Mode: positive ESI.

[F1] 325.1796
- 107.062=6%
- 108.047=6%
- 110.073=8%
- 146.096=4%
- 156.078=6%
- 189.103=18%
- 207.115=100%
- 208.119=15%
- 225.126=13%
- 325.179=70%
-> Assigned ions: 207.115 C11H15N2O2+, 189.103 C11H13N2O+, 146.096 C10H12N+, 107.062 C6H7N2+. Tentative composition C16H25N2O5+. Confidence 0.84. Retention time: 2.4 min.

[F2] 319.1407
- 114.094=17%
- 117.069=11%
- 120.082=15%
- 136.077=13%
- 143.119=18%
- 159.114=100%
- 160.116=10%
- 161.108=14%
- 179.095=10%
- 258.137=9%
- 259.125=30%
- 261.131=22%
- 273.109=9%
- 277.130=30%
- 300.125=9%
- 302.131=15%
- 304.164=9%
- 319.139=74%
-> Losses from the precursor: C2H2O to 277.130. Retention time: 2.4 min.

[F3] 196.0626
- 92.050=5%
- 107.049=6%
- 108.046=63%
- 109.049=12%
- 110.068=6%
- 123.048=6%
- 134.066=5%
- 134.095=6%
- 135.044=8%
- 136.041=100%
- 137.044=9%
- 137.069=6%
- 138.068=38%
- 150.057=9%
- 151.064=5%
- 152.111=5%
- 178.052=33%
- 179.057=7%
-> [M+H]+ of C9H9NO4, probably N-Acetyl Mesalazine, CC(=O)Nc1ccc(O)c(C(=O)O)c1. This scan alone may not settle the call. Confidence 0.80. Retention time: 2.5 min.
Ranked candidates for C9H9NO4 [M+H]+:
  N-Acetyl Mesalazine, CC(=O)Nc1ccc(O)c(C(=O)O)c1, p=0.80
  other, p=0.20

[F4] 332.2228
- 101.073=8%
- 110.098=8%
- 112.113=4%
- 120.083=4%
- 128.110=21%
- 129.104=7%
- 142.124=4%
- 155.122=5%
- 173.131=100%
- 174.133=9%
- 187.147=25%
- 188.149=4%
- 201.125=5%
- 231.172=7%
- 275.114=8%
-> Tentative composition C20H30NO3+. This spectrum alone may not be enough to confirm it. Confidence 0.59. Retention time: 2.5 min.

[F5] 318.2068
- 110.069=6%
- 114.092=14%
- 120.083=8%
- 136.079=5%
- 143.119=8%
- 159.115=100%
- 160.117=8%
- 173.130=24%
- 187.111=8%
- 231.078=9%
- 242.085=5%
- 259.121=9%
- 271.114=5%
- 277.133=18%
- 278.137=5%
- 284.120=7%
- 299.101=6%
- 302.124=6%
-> Tentative composition C19H28NO3+. Much of the strong signal is not assigned to this ion. Retention time: 2.5 min.

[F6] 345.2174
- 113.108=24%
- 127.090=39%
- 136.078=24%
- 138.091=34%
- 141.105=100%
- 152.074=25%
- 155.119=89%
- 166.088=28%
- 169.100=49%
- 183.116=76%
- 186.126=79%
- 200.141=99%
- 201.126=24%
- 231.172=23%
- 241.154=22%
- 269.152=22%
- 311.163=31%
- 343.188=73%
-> Ion C15H29N4O5+, likely [M+H]+ of C15H28N4O5; structure open. This scan alone may not settle the call. Confidence 0.76. Retention time: 2.5 min.

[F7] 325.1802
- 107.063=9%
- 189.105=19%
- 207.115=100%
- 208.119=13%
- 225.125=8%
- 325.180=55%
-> Main product ions: 225.125 C11H17N2O3+, 207.115 C11H15N2O2+. Tentative composition C16H25N2O5+. Confidence 0.84. Retention time: 2.5 min.

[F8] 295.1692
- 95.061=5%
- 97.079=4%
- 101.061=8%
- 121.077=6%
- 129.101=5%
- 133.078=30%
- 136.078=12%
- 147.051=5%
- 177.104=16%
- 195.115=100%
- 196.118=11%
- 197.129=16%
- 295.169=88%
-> Candidate ion formulas, none certain: C12H27N2O4S+ (96% of fragment height). Retention time: 2.6 min.

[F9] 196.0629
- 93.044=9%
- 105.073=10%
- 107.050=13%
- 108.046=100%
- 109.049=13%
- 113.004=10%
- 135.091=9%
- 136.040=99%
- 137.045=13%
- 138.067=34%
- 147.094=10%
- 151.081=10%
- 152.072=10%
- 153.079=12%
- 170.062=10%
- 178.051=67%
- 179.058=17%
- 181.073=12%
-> Losses from the precursor: CO2 to 152.072, C2H4O2 to 136.040. Retention time: 2.6 min.

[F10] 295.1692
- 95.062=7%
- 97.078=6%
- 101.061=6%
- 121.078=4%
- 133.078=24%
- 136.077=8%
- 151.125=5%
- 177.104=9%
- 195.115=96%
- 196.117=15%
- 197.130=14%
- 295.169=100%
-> Fragments: 197.130 C10H17N2O2+, 195.115 C10H15N2O2+, 133.078 C8H9N2+. Tentative composition C15H23N2O4+. Confidence 0.61. Retention time: 2.6 min.

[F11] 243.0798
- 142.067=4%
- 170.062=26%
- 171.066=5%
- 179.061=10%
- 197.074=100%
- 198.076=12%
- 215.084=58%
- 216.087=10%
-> Probably not a sample metabolite as such: calcium adduct ion, CaC10H16N2ONa+. Confidence 0.69. Retention time: 2.6 min.

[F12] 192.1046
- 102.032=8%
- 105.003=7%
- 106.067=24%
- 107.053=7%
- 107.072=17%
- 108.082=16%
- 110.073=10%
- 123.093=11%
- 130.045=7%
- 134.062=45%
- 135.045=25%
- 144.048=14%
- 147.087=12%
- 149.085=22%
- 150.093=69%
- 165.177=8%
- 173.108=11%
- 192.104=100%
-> Losses from the precursor: C2H2O to 150.093. By mass alone: 108.082 C7H10N+. Retention time: 2.6 min.

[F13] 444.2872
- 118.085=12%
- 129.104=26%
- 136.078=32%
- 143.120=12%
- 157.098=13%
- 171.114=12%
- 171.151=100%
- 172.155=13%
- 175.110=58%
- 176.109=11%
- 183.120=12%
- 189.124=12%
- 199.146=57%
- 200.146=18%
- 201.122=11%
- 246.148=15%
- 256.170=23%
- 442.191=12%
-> By mass alone: 143.120 C7H15N2O+, 118.085 C5H12NO2+. Retention time: 2.7 min.

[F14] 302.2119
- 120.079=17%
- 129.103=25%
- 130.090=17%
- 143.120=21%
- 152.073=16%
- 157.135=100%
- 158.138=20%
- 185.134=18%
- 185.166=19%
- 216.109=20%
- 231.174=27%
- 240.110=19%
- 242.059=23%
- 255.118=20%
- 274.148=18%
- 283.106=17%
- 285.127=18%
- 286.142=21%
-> By mass alone: 157.135 C8H17N2O+. Retention time: 2.7 min.

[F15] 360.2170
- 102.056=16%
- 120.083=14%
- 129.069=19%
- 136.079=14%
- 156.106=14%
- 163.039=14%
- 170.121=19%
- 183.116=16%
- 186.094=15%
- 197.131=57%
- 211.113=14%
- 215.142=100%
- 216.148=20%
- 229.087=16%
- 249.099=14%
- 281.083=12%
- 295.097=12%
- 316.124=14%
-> Ion C16H30N3O6+, likely [M+H]+ of C16H29N3O6; structure open. This scan alone may not settle the call. Confidence 0.70. Retention time: 2.7 min.

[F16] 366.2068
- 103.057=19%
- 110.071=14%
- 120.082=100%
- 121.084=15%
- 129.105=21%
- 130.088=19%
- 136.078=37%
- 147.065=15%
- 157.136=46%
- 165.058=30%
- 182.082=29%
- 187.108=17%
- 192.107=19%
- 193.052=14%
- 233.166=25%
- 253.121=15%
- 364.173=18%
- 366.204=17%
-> Tentative composition C14H33NNaO8+. This ion alone may not settle the call. Retention time: 2.7 min.

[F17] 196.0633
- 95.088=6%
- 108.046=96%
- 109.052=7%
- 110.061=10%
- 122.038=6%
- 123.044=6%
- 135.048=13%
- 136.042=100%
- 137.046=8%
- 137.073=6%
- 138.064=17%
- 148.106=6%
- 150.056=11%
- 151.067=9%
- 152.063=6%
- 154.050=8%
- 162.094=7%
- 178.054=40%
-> Candidate ion formulas, none certain: C6H14NO4S+ (58% of fragment height). Losses from the precursor: H2O to 178.054, C2H4O2 to 136.042. Retention time: 2.8 min.

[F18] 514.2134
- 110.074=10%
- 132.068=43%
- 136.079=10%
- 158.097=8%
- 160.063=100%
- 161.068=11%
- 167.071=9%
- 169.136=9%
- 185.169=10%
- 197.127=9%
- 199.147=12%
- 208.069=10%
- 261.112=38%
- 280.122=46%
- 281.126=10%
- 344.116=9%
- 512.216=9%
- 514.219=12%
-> Candidate ion formulas, none certain: C28H31F3N3OS+ (89% of fragment height). The first would be C28H30F3N3OS as [M+H]+. If C28H31F3N3OS+: fragment formulas: 197.127 C8H16F3N2+, 185.169 C12H22F+, 167.071 C7H13F2S+, 136.079 C5H14NOS+. Retention time: 2.8 min.

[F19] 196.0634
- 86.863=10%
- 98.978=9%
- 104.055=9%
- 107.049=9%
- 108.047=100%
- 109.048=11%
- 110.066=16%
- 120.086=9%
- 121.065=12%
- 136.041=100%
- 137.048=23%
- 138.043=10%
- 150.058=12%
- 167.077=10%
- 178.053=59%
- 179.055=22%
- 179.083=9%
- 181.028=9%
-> Losses from the precursor: H2O to 178.053, CH2O2 to 150.058. Retention time: 2.8 min.

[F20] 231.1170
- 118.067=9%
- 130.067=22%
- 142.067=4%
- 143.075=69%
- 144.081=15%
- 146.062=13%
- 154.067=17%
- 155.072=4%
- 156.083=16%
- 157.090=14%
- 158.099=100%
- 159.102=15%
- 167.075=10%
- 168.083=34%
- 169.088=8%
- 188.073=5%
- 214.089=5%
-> Candidate ion formulas, none certain: C10H19N2O2S+ (86% of fragment height). The first would be C10H18N2O2S as [M+H]+. If C10H19N2O2S+: fragments: 168.083 C9H14NS+, 158.099 C8H16NS+, 154.067 C8H12NS+, 130.067 C6H12NS+. Retention time: 2.8 min.

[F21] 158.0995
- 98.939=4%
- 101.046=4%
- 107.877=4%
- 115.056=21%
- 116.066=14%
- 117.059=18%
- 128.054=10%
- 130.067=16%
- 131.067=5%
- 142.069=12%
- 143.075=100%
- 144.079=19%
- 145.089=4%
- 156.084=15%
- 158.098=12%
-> Assigned ions: 142.069 C7H12NS+, 130.067 C6H12NS+, 115.056 C6H11S+. Ion C8H16NS+, likely [M+H]+ of C8H15NS; structure open. Confidence 0.76. Retention time: 2.8 min.

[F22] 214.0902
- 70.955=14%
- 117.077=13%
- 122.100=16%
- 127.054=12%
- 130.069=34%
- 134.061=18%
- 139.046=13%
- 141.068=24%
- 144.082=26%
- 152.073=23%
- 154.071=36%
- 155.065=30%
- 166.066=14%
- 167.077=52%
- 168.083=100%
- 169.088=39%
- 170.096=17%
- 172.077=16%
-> Losses from the precursor: C2H4O2 to 154.071. Retention time: 2.8 min.

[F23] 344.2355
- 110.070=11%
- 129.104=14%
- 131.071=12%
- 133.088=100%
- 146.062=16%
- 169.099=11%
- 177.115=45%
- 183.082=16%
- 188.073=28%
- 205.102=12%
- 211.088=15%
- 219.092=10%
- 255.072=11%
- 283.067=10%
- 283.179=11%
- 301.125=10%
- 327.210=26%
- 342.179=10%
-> Candidate ion formulas, none certain: C17H34N3O2S+ (63% of fragment height). The first would be C17H33N3O2S as [M+H]+. If C17H34N3O2S+: peaks explained: 327.210 C17H31N2O2S+, 205.102 C8H17N2O2S+, 188.073 C8H14NO2S+, 169.099 C8H13N2O2+, 146.062 C6H12NOS+, 110.070 C5H8N3+. Losses from the precursor: NH3 to 327.210. Retention time: 2.9 min.

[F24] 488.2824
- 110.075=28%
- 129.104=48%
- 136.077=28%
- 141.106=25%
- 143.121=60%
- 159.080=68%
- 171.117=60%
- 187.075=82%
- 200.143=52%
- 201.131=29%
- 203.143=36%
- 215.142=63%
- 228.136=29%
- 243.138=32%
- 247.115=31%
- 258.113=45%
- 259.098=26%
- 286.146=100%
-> By mass alone: 129.104 C6H13N2O+. Retention time: 2.9 min.

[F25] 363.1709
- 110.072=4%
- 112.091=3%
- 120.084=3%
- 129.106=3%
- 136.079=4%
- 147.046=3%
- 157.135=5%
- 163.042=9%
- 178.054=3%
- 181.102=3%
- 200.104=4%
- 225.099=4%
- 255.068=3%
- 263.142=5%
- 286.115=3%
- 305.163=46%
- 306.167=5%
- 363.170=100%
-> Assigned ions: 305.163 C20H21N2O+, 263.142 C19H19O+, 181.102 C14H13+. Tentative composition C22H23N2O3+. Confidence 0.55. Retention time: 2.9 min.

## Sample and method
Organism: Homo sapiens
Mass spectrometer: maXis
Study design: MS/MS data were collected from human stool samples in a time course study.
Material: stool
Method: maXis instrument, MS/MS
Dataset: Human Stool Study from Human Stool
